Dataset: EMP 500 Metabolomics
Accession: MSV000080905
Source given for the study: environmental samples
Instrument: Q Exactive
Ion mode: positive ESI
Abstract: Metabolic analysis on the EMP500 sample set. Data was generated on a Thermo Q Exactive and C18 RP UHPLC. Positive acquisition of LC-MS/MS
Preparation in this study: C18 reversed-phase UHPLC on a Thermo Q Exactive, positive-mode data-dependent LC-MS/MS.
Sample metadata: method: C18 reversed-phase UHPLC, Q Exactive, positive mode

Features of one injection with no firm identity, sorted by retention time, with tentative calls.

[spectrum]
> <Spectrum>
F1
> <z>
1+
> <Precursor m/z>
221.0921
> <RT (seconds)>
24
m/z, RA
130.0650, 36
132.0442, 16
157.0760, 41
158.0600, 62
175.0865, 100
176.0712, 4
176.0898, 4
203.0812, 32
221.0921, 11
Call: [M+H]+ of C11H12N2O3; best candidate, uncertain: Oxindolylalanine, NC(CC1C(=O)Nc2ccccc21)C(=O)O. (p = 0.63).
Annotated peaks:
221.0921 precursor
203.0812 C11H11N2O2+ (H2O lost)
176.0712 C10H10NO2+ (CH3NO lost)
175.0865 C10H11N2O+ (CH2O2 lost)
158.0600 C10H8NO+ (CH5NO2 lost)
157.0760 C10H9N2+ (CH2O2 + H2O lost)
132.0442 C8H6NO+ (C3H7NO2 lost)
130.0650 C9H8N+ (C2H5NO3 lost)
Chance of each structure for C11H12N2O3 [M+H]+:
63% Oxindolylalanine, NC(CC1C(=O)Nc2ccccc21)C(=O)O
4% O=C(O)C1CC2c3ccccc3NOC2N1
4% 2-(3-amino-2-oxo-3,4-dihydro-1H-quinolin-4-yl)acetic acid, NC1C(=O)Nc2ccccc2C1CC(=O)O
3% O=C(O)C1CC2(O)c3ccccc3NC2N1
26% none of these

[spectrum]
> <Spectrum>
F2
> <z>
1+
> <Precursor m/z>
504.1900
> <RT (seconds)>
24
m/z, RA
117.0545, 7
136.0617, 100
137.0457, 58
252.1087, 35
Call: Tentative composition C18H34NO15+. A better scan would help confirm this.

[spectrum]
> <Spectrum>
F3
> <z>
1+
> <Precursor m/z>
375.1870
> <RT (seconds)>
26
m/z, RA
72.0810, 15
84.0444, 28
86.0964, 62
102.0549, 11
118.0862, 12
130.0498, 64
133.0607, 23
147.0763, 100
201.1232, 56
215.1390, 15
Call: [M+H]+ of C15H26N4O7; a weak lead is Leu-Asp-Gln, CC(C)CC(N)C(=O)NC(CC(=O)O)C(=O)NC(CCC(N)=O)C(=O)O or something close to it. Class: Polypeptides. (p = 0.52).
Annotated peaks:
215.1390 C10H19N2O3+ (C5H8N2O4 lost)
201.1232 C9H17N2O3+ (C6H10N2O4 lost)
147.0763 C5H11N2O3+
133.0607 C4H9N2O3+
130.0498 C5H8NO3+
118.0862 C5H12NO2+
102.0549 C4H8NO2+
86.0964 C5H12N+
84.0444 C4H6NO+
72.0810 C4H10N+
Chance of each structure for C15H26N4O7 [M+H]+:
16% Leu-Asp-Gln, CC(C)CC(N)C(=O)NC(CC(=O)O)C(=O)NC(CCC(N)=O)C(=O)O
84% none of these

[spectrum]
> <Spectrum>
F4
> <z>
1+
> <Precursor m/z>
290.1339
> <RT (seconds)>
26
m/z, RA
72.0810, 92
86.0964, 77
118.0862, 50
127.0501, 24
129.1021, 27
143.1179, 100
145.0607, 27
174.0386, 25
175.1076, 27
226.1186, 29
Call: [M+H]+ of C11H19N3O6; a weak lead is Asp-Gly-Val, CC(C)C(NC(=O)CNC(=O)C(N)CC(=O)O)C(=O)O or something close to it. (p = 0.65).
Annotated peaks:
226.1186 C10H16N3O3+ (CH2O2 + H2O lost)
175.1076 C7H15N2O3+ (C4H5NO3 lost)
145.0607 C5H9N2O3+ (C6H11NO3 lost)
143.1179 C7H15N2O+ (C4H5NO5 lost)
129.1021 C6H13N2O+ (C5H7NO5 lost)
127.0501 C5H7N2O2+ (C6H13NO4 lost)
118.0862 C5H12NO2+ (C6H8N2O4 lost)
86.0964 C5H12N+
72.0810 C4H10N+
Chance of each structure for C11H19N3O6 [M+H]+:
65% Asp-Gly-Val, CC(C)C(NC(=O)CNC(=O)C(N)CC(=O)O)C(=O)O
4% Gly-Asp-Val, CC(C)C(NC(=O)C(CC(=O)O)NC(=O)CN)C(=O)O
31% none of these

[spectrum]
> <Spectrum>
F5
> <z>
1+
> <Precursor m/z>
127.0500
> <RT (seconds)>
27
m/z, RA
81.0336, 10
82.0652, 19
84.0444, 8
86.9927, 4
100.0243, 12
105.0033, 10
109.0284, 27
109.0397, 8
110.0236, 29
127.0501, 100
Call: Likely Thymine, Cc1cnc(O)nc1O (C5H6N2O2, [M+H]+).

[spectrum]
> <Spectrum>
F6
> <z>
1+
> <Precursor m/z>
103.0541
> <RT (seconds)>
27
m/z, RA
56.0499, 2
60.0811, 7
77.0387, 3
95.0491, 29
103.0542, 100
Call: Ion formula C8H7+; adduct and structure open. May be an in-source fragment.

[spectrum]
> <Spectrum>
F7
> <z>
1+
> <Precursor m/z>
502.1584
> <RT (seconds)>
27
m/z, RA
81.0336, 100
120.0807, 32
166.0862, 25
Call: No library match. Formula candidates: C20H29N3O10P+ 0.11; C25H25N3NaO7+ 0.08. By mass alone: 120.0807 C8H10N+, 81.0336 C5H5O+. Often a marker: 120.0807 (phenylalanine immonium); isomers are possible.

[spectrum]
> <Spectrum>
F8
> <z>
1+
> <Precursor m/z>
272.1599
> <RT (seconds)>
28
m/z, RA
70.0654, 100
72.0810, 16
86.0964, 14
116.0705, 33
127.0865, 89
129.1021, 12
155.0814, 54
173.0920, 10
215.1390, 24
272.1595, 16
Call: [M+H]+ of C12H21N3O4; a weak lead is Gly-Pro-Val, CC(C)C(NC(=O)C1CCCN1C(=O)CN)C(=O)O or something close to it. Class: Polypeptides. (p = 0.66).
Annotated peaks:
272.1595 precursor
215.1390 C10H19N2O3+ (C2H3NO lost)
173.0920 C7H13N2O3+ (C5H9NO lost)
155.0814 C7H11N2O2+ (C5H11NO2 lost)
129.1021 C6H13N2O+ (C6H9NO3 lost)
127.0865 C6H11N2O+ (C6H11NO3 lost)
116.0705 C5H10NO2+ (C7H12N2O2 lost)
86.0964 C5H12N+ (C7H10N2O4 lost)
72.0810 C4H10N+
70.0654 C4H8N+
Chance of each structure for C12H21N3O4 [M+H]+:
66% Gly-Pro-Val, CC(C)C(NC(=O)C1CCCN1C(=O)CN)C(=O)O
34% none of these

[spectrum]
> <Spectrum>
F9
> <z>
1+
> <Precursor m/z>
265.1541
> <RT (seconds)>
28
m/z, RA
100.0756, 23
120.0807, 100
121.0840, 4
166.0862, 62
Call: [M+H]+ of C14H20N2O3; a weak lead is 2-(5-aminopentanoylamino)-3-phenylpropanoic acid, NCCCCC(=O)NC(Cc1ccccc1)C(=O)O or something close to it. Class: Carboxylic acids and derivatives. (p = 0.52).
Annotated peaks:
166.0862 C9H12NO2+ (C5H9NO lost)
120.0807 C8H10N+ (C6H11NO3 lost)
100.0756 C5H10NO+ (C9H11NO2 lost)
Chance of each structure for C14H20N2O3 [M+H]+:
24% 2-(5-aminopentanoylamino)-3-phenylpropanoic acid, NCCCCC(=O)NC(Cc1ccccc1)C(=O)O
11% 2-(4-aminopentanoylamino)-3-phenylpropanoic acid, CC(N)CCC(=O)NC(Cc1ccccc1)C(=O)O
4% 2-[(4-amino-2-methylbutanoyl)amino]-3-phenylpropanoic acid, CC(CCN)C(=O)NC(Cc1ccccc1)C(=O)O
61% none of these

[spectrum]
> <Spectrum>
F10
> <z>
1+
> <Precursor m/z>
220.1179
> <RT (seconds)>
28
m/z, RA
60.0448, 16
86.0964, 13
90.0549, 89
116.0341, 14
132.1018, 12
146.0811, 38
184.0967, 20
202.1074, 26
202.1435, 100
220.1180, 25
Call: Likely pantothenic acid, CC(C)(CO)C(O)C(=O)NCCC(=O)O (C9H17NO5, [M+H]+). (p = 0.83).
Annotated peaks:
220.1180 precursor
202.1074 C9H16NO4+ (H2O lost)
184.0967 C9H14NO3+ (2 H2O lost)
146.0811 C6H12NO3+ from *NC(=O)C(O)C(C)(C)CO
132.1018 C6H14NO2+ (C3H4O3 lost)
116.0341 C4H6NO3+ from *C(=O)NCCC(=O)O
90.0549 C3H8NO2+ (C6H10O3 lost)
86.0964 C5H12N+ (C4H6O5 lost)
60.0448 C2H6NO+ (C7H12O4 lost)
Chance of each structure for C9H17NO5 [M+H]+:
83% pantothenic acid, CC(C)(CO)C(O)C(=O)NCCC(=O)O
17% none of these

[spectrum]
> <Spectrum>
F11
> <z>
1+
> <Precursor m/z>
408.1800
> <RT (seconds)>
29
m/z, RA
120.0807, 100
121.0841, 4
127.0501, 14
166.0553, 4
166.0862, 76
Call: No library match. Formula candidates: C16H30N3O7S+ 0.14. By mass alone: 127.0501 C5H7N2O2+, 120.0807 C8H10N+. Often a marker: 120.0807 (phenylalanine immonium); isomers are possible.

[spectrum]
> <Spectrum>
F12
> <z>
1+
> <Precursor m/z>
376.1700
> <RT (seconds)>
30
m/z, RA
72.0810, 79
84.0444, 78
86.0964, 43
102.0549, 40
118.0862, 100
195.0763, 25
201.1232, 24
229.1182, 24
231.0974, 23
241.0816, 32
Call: [M+H]+ of C15H25N3O8; a weak lead is Glu-Glu-Val, CC(C)C(NC(=O)C(CCC(=O)O)NC(=O)C(N)CCC(=O)O)C(=O)O or something close to it. Class: Polypeptides. (p = 0.57).
Annotated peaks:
241.0816 C10H13N2O5+ (C5H13NO3 lost)
231.0974 C9H15N2O5+ (C6H11NO3 lost)
229.1182 C10H17N2O4+ (C5H9NO4 lost)
201.1232 C9H17N2O3+ (C6H9NO5 lost)
195.0763 C9H11N2O3+ (C6H15NO5 lost)
118.0862 C5H12NO2+
102.0549 C4H8NO2+
86.0964 C5H12N+
84.0444 C4H6NO+
72.0810 C4H10N+
Chance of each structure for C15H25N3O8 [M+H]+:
57% Glu-Glu-Val, CC(C)C(NC(=O)C(CCC(=O)O)NC(=O)C(N)CCC(=O)O)C(=O)O
43% none of these

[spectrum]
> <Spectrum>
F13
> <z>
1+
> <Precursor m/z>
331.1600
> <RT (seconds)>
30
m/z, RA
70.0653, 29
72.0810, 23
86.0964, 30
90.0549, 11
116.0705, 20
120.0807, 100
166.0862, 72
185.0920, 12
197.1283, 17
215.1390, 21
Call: Possibly a dimer of the ion at 166.0862. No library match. Formula candidates: C13H23N4O6+ 0.14. By mass alone: 120.0807 C8H10N+, 116.0705 C5H10NO2+, 90.0549 C3H8NO2+, 86.0964 C5H12N+, 72.0810 C4H10N+, 70.0653 C4H8N+. Often a marker: 120.0807 (phenylalanine immonium), 86.0964 (leucine or isoleucine immonium), 70.0653 (proline immonium); isomers are possible.

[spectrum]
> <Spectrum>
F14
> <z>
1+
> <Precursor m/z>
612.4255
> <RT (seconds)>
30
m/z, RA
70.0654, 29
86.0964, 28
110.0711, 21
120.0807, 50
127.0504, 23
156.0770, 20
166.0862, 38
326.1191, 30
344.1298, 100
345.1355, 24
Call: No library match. Formula: undetermined. By mass alone: 127.0504 C5H7N2O2+, 120.0807 C8H10N+, 110.0711 C5H8N3+, 86.0964 C5H12N+, 70.0654 C4H8N+. Often a marker: 120.0807 (phenylalanine immonium), 110.0711 (histidine immonium), 86.0964 (leucine or isoleucine immonium); isomers are possible.

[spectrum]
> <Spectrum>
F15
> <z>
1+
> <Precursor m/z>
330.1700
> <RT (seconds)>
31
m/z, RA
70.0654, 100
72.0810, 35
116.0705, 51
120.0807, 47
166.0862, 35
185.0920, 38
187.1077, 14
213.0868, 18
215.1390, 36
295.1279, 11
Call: Tentative composition C19H24NO4+. Another ion of the same compound would help confirm this. (p = 0.59).
Annotated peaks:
166.0862 C9H12NO2+ (C10H12O2 lost)
120.0807 C8H10N+
116.0705 C5H10NO2+
72.0810 C4H10N+
70.0654 C4H8N+

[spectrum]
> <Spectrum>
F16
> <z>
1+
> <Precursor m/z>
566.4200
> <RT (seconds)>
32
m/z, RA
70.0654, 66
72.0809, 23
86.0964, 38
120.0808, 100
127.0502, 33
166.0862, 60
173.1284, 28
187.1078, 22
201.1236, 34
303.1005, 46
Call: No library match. Formula: undetermined. By mass alone: 173.1284 C8H17N2O2+, 127.0502 C5H7N2O2+, 120.0808 C8H10N+, 86.0964 C5H12N+, 72.0809 C4H10N+, 70.0654 C4H8N+. Often a marker: 120.0808 (phenylalanine immonium), 86.0964 (leucine or isoleucine immonium), 70.0654 (proline immonium); isomers are possible.

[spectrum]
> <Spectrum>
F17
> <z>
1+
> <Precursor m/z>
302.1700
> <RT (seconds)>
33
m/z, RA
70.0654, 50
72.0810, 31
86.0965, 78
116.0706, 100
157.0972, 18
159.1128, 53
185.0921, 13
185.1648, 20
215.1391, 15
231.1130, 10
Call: [M+H]+ of C13H23N3O5; a weak lead is Ser-Val-Pro, CC(C)C(NC(=O)C(N)CO)C(=O)N1CCCC1C(=O)O or something close to it. Class: Carboxylic acids and derivatives. (p = 0.63).
Annotated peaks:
231.1130 C13H15N2O2+ (H9NO3 lost)
215.1391 C10H19N2O3+ (C3H5NO2 lost)
185.1648 C10H21N2O+ (C3H3NO4 lost)
185.0921 C8H13N2O3+ (C5H11NO2 lost)
159.1128 C7H15N2O2+ (C6H9NO3 lost)
157.0972 C7H13N2O2+ (C6H11NO3 lost)
116.0706 C5H10NO2+ (C8H14N2O3 lost)
86.0965 C5H12N+
72.0810 C4H10N+
70.0654 C4H8N+
Chance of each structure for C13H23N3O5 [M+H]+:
63% Ser-Val-Pro, CC(C)C(NC(=O)C(N)CO)C(=O)N1CCCC1C(=O)O
37% none of these

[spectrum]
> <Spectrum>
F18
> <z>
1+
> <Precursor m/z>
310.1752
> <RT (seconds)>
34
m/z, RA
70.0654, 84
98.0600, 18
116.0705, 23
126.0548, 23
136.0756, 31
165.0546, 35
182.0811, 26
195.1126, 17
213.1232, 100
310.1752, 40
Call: Likely Pro-Pro-Pro, O=C(O)C1CCCN1C(=O)C1CCCN1C(=O)C1CCCN1 or a close isomer (C15H23N3O4, [M+H]+). Class: Polypeptides. (p = 0.74).
Annotated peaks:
310.1752 precursor
213.1232 C10H17N2O3+ (C5H7NO lost)
195.1126 C10H15N2O2+ (C5H9NO2 lost)
182.0811 C9H12NO3+ (C6H12N2O lost)
165.0546 C9H9O3+ (C6H15N3O lost)
136.0756 C8H10NO+ (C7H14N2O3 lost)
126.0548 C6H8NO2+ (C9H16N2O2 lost)
116.0705 C5H10NO2+ (C10H14N2O2 lost)
98.0600 C5H8NO+
70.0654 C4H8N+
Chance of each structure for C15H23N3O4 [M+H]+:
74% Pro-Pro-Pro, O=C(O)C1CCCN1C(=O)C1CCCN1C(=O)C1CCCN1
26% none of these

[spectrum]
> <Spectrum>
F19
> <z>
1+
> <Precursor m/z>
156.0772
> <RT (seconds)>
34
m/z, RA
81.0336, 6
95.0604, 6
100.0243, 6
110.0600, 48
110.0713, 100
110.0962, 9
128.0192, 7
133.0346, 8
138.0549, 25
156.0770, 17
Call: Ion C6H10N3O2+, likely [M+H]+ of C6H9N3O2; structure open. (p = 0.82).
Annotated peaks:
156.0770 precursor
110.0713 C5H8N3+ (CH2O2 lost)
95.0604 C5H7N2+ (CH3NO2 lost)
81.0336 C5H5O+ (CH5N3O lost)
Chance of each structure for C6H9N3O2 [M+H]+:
36% histidine, NC(Cc1c[nH]cn1)C(=O)O
64% none of these

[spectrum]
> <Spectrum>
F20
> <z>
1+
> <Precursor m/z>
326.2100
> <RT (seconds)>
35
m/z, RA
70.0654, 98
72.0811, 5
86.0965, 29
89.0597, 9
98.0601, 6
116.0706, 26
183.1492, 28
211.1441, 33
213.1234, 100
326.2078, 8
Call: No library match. Formula candidates: C13H32N3O4S+ 0.14. By mass alone: 116.0706 C5H10NO2+, 98.0601 C5H8NO+, 89.0597 C4H9O2+, 86.0965 C5H12N+, 72.0811 C4H10N+, 70.0654 C4H8N+. Often a marker: 86.0965 (leucine or isoleucine immonium), 70.0654 (proline immonium); isomers are possible.

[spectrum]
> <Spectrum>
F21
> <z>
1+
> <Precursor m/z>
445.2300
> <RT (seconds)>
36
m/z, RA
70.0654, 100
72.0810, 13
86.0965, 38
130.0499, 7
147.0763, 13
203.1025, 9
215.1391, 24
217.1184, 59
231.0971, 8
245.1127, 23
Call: Tentative composition C19H33N4O8+. (p = 0.76).
Annotated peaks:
245.1127 C10H17N2O5+
231.0971 C9H15N2O5+
217.1184 C9H17N2O4+
215.1391 C10H19N2O3+
203.1025 C8H15N2O4+
147.0763 C5H11N2O3+
130.0499 C5H8NO3+
86.0965 C5H12N+
72.0810 C4H10N+
70.0654 C4H8N+

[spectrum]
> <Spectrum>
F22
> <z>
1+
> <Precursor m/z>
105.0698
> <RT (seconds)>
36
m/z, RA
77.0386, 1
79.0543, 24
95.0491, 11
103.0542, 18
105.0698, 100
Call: Ion formula C8H9+; adduct and structure open.

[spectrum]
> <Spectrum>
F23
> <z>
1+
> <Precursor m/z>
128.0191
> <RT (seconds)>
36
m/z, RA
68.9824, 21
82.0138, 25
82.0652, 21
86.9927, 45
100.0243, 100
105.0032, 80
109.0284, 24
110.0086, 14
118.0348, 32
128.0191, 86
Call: Likely magnesium adduct ion: MgC3H6NO3+. (p = 0.73)

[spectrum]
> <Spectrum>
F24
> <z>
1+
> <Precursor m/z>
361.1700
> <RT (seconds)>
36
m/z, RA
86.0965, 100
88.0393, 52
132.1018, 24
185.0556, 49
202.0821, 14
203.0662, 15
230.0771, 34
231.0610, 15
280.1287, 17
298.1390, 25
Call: Ion C14H25N4O7+, likely [M+H]+ of C14H24N4O7; structure open. Class: Polypeptides. (p = 0.97).
Annotated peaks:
298.1390 C13H20N3O5+ (CH5NO2 lost)
280.1287 C13H18N3O4+ (CH7NO3 lost)
231.0610 C8H11N2O6+ (C6H14N2O lost)
230.0771 C8H12N3O5+ (C6H13NO2 lost)
203.0662 C7H11N2O5+ (C7H14N2O2 lost)
202.0821 C7H12N3O4+ (C7H13NO3 lost)
185.0556 C7H9N2O4+ (C7H16N2O3 lost)
132.1018 C6H14NO2+
88.0393 C3H6NO2+
86.0965 C5H12N+
Chance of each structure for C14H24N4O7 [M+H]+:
30% Asn-Asp-Ile, CCC(C)C(NC(=O)C(CC(=O)O)NC(=O)C(N)CC(N)=O)C(=O)O
3% Asn-Asp-Leu, CC(C)CC(NC(=O)C(CC(=O)O)NC(=O)C(N)CC(N)=O)C(=O)O
67% none of these

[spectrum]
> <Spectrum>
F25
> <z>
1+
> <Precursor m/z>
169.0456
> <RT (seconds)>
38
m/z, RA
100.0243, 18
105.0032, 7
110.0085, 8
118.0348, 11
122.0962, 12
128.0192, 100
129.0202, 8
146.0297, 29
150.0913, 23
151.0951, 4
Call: Likely magnesium adduct ion: MgC5H9N2O3+. A better scan would help confirm this. (p = 0.91)

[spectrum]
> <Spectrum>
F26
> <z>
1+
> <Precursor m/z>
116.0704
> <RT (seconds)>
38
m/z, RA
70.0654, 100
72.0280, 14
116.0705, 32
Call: Likely Proline, O=C(O)C1CCCN1 (C5H9NO2, [M+H]+). (p = 0.89).
Annotated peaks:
116.0705 precursor
70.0654 C4H8N+ pyrrolinium (proline/pyrrolidine immonium)
Chance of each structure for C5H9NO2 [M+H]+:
89% Proline, O=C(O)C1CCCN1
11% none of these

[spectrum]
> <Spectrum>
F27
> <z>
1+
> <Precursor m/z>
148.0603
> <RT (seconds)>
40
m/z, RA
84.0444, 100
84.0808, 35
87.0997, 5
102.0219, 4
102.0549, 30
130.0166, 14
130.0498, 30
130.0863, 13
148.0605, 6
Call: Likely glutamic acid, NC(CCC(=O)O)C(=O)O or a close isomer (C5H9NO4, [M+H]+). Class: Carboxylic acids and derivatives. (p = 0.71).
Annotated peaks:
148.0605 precursor
130.0498 C5H8NO3+ (H2O lost)
102.0549 C4H8NO2+ (CH2O2 lost)
84.0444 C4H6NO+ (CH2O2 + H2O lost)
Chance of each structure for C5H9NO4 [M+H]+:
48% glutamic acid, NC(CCC(=O)O)C(=O)O
52% none of these

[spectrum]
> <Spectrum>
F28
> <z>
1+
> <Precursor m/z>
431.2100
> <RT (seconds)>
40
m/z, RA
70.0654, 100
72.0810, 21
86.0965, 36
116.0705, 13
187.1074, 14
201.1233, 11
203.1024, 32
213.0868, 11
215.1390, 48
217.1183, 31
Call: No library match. Formula: undetermined. By mass alone: 116.0705 C5H10NO2+, 86.0965 C5H12N+, 72.0810 C4H10N+, 70.0654 C4H8N+. Often a marker: 86.0965 (leucine or isoleucine immonium), 70.0654 (proline immonium); isomers are possible.

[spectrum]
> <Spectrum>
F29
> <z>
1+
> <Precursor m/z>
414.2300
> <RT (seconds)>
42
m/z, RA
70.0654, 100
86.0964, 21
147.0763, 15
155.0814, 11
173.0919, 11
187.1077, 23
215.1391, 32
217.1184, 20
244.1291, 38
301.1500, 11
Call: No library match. Formula: undetermined. By mass alone: 173.0919 C7H13N2O3+, 155.0814 C7H11N2O2+, 147.0763 C5H11N2O3+, 86.0964 C5H12N+, 70.0654 C4H8N+. Often a marker: 86.0964 (leucine or isoleucine immonium), 70.0654 (proline immonium); isomers are possible.

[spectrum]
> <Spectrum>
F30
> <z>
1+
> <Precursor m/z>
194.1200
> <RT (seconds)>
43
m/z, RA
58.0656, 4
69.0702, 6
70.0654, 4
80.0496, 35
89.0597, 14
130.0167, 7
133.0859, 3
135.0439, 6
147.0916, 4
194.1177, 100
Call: Ion C11H16NO2+, likely [M+H]+ of C11H15NO2; structure open. (p = 0.78).
Annotated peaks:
194.1177 precursor
135.0439 C8H7O2+ (C3H9N lost)
80.0496 C5H6N+ (C6H10O2 lost)
70.0654 C4H8N+ (C7H8O2 lost)
69.0702 C5H9+ (C6H7NO2 lost)
58.0656 C3H8N+ (C8H8O2 lost)

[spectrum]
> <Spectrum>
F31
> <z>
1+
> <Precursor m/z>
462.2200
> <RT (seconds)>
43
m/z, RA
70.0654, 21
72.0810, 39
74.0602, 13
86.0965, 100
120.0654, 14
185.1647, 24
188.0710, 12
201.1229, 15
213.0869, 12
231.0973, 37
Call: Tentative composition C18H32N5O9+. (p = 0.59).
Annotated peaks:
231.0973 C9H15N2O5+
213.0869 C9H13N2O4+
201.1229 C9H17N2O3+
188.0710 C11H10NO2+
185.1647 C10H21N2O+
120.0654 C4H10NO3+
86.0965 C5H12N+
74.0602 C3H8NO+
72.0810 C4H10N+
70.0654 C4H8N+

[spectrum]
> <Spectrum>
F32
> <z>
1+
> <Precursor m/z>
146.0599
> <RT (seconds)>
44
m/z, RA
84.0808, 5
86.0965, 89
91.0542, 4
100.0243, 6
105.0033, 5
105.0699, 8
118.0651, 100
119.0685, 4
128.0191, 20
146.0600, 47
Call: Ion formula C9H8NO+; adduct and structure open. A better scan would help confirm this.

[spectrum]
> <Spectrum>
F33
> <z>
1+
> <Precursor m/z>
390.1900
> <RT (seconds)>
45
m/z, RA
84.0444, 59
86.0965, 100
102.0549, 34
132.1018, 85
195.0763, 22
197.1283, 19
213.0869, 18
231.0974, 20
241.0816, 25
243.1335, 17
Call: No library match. Formula: undetermined. By mass alone: 132.1018 C6H14NO2+, 102.0549 C4H8NO2+, 86.0965 C5H12N+, 84.0444 C4H6NO+. Often a marker: 86.0965 (leucine or isoleucine immonium), 84.0444 (glutamate or glutamine fragment); isomers are possible.

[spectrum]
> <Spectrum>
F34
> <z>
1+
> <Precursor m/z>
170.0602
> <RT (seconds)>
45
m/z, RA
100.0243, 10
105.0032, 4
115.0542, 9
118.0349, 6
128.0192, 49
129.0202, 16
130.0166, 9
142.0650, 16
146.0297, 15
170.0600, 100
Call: Tentative composition C11H8NO+.
